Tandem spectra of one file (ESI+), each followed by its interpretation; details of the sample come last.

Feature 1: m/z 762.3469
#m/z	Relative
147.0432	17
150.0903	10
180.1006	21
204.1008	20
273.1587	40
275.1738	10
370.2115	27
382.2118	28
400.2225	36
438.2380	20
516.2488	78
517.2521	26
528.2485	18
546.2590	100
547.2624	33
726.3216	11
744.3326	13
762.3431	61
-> Neutral losses: H2O to 744.3326, 2 H2O to 726.3216, C12H20O10 to 438.2380. Fragment formulas: 438.2380 C25H32N3O4+, 370.2115 C21H28N3O3+, 273.1587 C16H21N2O2+, 180.1006 C10H14NO2+. Tentative composition C37H52N3O14+. Confidence 0.58. Retention time: 191 s.

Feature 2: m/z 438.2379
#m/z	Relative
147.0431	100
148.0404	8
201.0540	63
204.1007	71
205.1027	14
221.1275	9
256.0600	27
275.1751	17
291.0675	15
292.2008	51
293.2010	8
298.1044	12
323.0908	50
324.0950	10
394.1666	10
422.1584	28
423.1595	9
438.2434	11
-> Fragment formulas: 204.1007 C12H14NO2+, 147.0431 C9H7O2+. [M+H]+ of C25H31N3O4; probably Dicoumaroyl Spermidine, O=C(C=Cc1ccc(O)cc1)NCCCCNCCCNC(=O)C=Cc1ccc(O)cc1 or a near isomer. Confidence 0.77. Retention time: 194 s.
Possible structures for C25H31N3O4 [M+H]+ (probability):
  Dicoumaroyl Spermidine, O=C(C=Cc1ccc(O)cc1)NCCCCNCCCNC(=O)C=Cc1ccc(O)cc1 (0.40)
  O=C1CC(c2ccc(O)cc2)NCCCN(C(=O)C=Cc2ccc(O)cc2)CCCCN1 (0.10)
  something else (0.50)

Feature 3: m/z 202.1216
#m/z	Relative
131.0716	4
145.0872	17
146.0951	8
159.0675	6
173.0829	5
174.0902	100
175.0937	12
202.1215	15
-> Neutral losses: C2H4 to 174.0902. Fragment formulas: 174.0902 C11H12NO+, 146.0951 C10H12N+. [M+H]+ of C13H15NO; best candidate, uncertain: 6-ethoxy-2,4-dimethylquinoline, CCOc1ccc2nc(C)cc(C)c2c1. Class: Quinolines and derivatives. Confidence 0.68. Retention time: 195 s.
Possible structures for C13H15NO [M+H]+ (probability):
  6-ethoxy-2,4-dimethylquinoline, CCOc1ccc2nc(C)cc(C)c2c1 (0.68)
  something else (0.32)

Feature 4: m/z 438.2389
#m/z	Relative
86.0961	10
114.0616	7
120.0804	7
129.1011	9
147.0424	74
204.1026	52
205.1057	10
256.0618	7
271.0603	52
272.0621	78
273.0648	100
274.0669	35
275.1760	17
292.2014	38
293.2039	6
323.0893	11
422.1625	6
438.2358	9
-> Peaks explained: 292.2014 C16H26N3O2+, 147.0424 C9H7O2+. The ion is C25H32N3O4+. Retention time: 201 s.

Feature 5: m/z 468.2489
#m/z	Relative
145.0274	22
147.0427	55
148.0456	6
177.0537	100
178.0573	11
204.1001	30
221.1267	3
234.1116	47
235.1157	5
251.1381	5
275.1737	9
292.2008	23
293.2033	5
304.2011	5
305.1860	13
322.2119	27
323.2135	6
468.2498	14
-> Assigned ions: 322.2119 C17H28N3O3+, 292.2008 C16H26N3O2+, 234.1116 C13H16NO3+, 204.1001 C12H14NO2+, 177.0537 C10H9O3+, 147.0427 C9H7O2+. Tentatively COc1cc(C=CC(=O)NCCCCN(CCCN)C(=O)C=Cc2ccc(O)cc2)ccc1O or a related isomer (C26H33N3O5, [M+H]+). Class: Cinnamic acids and derivatives. Confidence 0.53. Retention time: 201 s.
Possible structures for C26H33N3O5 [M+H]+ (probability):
  COc1cc(C=CC(=O)NCCCCN(CCCN)C(=O)C=Cc2ccc(O)cc2)ccc1O (0.12)
  COc1cc(C=CC(=O)NCCCCNCCCNC(=O)C=Cc2ccc(O)cc2)ccc1O (0.11)
  COc1cc(C=CC(=O)N(CCCCN)CCCNC(=O)C=Cc2ccc(O)cc2)ccc1O (0.10)
  COc1cc(C=CC(=O)NCCCNCCCCNC(=O)C=Cc2ccc(O)cc2)ccc1O (0.05)
  something else (0.62)

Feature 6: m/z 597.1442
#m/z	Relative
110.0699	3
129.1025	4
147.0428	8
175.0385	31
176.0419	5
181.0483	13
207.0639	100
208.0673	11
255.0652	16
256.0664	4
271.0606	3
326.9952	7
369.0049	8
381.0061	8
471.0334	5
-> Assigned ions: 255.0652 C15H11O4+, 207.0639 C11H11O4+, 181.0483 C9H9O4+, 175.0385 C10H7O3+. Tentative composition C26H29O16+. Confidence 0.79. Retention time: 204 s.

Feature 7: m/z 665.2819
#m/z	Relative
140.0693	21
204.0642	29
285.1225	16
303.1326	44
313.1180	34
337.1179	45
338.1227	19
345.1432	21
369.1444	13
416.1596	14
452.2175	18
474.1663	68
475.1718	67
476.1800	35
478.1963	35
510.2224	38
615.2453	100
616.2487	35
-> Fragment formulas: 615.2453 C33H35N4O8+, 475.1718 C28H27O7+, 337.1179 C19H17N2O4+, 303.1326 C16H19N2O4+. Likely formula C34H40N4O10 ([M+H]+, ion C34H41N4O10+). Class: Tetrapyrroles and derivatives. Confidence 0.90. Retention time: 211 s.

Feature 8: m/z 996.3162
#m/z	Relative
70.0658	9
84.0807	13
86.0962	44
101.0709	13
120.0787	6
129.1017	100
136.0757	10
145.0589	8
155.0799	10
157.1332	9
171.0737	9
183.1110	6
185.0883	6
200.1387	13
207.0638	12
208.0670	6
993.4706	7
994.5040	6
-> Low-mass fragments fit 101.0709 C4H9N2O+, 86.0962 C5H12N+, 84.0807 C5H10N+. Retention time: 211 s.

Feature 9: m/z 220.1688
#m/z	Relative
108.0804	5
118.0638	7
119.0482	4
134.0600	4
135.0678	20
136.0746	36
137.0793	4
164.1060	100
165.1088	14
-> Neutral losses: C4H8 to 164.1060. Fragment formulas: 164.1060 C10H14NO+, 136.0746 C8H10NO+, 118.0638 C8H8N+, 108.0804 C7H10N+. [M+H]+ of C14H21NO; best candidate, uncertain: 6-Ethoxy-2,3,4-trimethyl-1,2,3,4-tetrahydroquinoline, CCOc1ccc2c(c1)C(C)CC(C)(C)N2. Class: Quinolines and derivatives. Confidence 0.57. Retention time: 221 s.
Possible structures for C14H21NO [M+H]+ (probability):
  6-Ethoxy-2,3,4-trimethyl-1,2,3,4-tetrahydroquinoline, CCOc1ccc2c(c1)C(C)CC(C)(C)N2 (0.57)
  8-ethoxy-2,2,4-trimethyl-3,4-dihydro-1H-quinoline, CCOc1cccc2c1NC(C)(C)CC2C (0.22)
  7-ethoxy-2,2,4-trimethyl-3,4-dihydro-1H-quinoline, CCOc1ccc2c(c1)NC(C)(C)CC2C (0.05)
  7-ethoxy-1,1,3-trimethyl-2,3-dihydroinden-4-amine, CCOc1ccc(N)c2c1C(C)(C)CC2C (0.04)
  something else (0.12)

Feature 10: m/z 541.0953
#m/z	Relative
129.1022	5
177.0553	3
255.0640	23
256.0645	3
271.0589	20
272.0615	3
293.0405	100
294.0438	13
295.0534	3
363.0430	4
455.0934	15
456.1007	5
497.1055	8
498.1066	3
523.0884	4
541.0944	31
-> Neutral losses: C3H2O3 to 455.0934. Assigned ions: 293.0405 C15H10NaO5+, 255.0640 C15H11O4+. [M+Na]+ of C24H22O13; probably O=C(O)CC(=O)OCC1OC(Oc2cc(O)c3c(=O)cc(-c4ccc(O)cc4)oc3c2)C(O)C(O)C1O or a near isomer. Confidence 0.79. Retention time: 223 s.
Possible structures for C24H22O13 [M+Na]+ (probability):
  O=C(O)CC(=O)OCC1OC(Oc2cc(O)c3c(=O)cc(-c4ccc(O)cc4)oc3c2)C(O)C(O)C1O (0.26)
  Malonylgenistin, O=C(O)CC(=O)OCC1OC(Oc2cc(O)c3c(=O)c(-c4ccc(O)cc4)coc3c2)C(O)C(O)C1O (0.05)
  something else (0.69)

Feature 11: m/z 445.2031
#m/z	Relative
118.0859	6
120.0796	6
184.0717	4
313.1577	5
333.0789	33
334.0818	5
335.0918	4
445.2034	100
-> Neutral losses: C5H8O4 to 313.1577. Low-mass fragments fit 120.0796 C8H10N+, 118.0859 C5H12NO2+. Retention time: 227 s.

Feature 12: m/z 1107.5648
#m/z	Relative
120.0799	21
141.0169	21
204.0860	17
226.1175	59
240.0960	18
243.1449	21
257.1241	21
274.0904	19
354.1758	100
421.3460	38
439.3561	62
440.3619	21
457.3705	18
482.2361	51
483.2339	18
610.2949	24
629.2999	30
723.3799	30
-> Low-mass fragments fit 120.0799 C8H10N+. Retention time: 232 s.

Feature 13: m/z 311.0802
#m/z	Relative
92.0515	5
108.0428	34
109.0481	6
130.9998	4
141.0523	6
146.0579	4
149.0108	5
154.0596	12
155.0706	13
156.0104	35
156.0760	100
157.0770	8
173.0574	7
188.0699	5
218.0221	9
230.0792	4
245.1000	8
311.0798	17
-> Peaks explained: 218.0221 C6H8N3O4S+, 156.0760 C6H10N3O2+, 156.0104 C6H6NO2S+, 154.0596 C6H8N3O2+. Likely Sulfadimethoxine, COc1cc(NS(=O)(=O)c2ccc(N)cc2)nc(OC)n1 (C12H14N4O4S, [M+H]+). Class: Benzene and substituted derivatives. Confidence 0.77. Retention time: 232 s.
Possible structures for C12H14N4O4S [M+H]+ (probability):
  Sulfadimethoxine, COc1cc(NS(=O)(=O)c2ccc(N)cc2)nc(OC)n1 (0.77)
  sulphamoprine, COc1cc(OC)nc(NS(=O)(=O)c2ccc(N)cc2)n1 (0.09)
  Sulfadoxine, COc1ncnc(NS(=O)(=O)c2ccc(N)cc2)c1OC (0.05)
  something else (0.09)

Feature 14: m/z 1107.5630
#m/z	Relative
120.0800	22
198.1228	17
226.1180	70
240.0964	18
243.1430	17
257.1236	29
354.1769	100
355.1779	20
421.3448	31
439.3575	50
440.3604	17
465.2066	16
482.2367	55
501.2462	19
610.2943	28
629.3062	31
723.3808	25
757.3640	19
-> Low-mass fragments fit 120.0800 C8H10N+. Retention time: 236 s.

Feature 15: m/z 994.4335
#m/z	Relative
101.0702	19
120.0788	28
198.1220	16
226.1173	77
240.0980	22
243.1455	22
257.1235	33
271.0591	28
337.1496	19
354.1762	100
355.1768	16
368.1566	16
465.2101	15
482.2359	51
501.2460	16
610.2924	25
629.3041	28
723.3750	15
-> Low-mass fragments fit 101.0702 C4H9N2O+. Retention time: 238 s.

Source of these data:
Species: Mus musculus
Mass spectrometer: maXis
Study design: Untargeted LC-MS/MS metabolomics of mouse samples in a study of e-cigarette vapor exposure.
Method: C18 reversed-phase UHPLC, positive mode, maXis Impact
Extract: methanol
Title: SEED - - E-cig
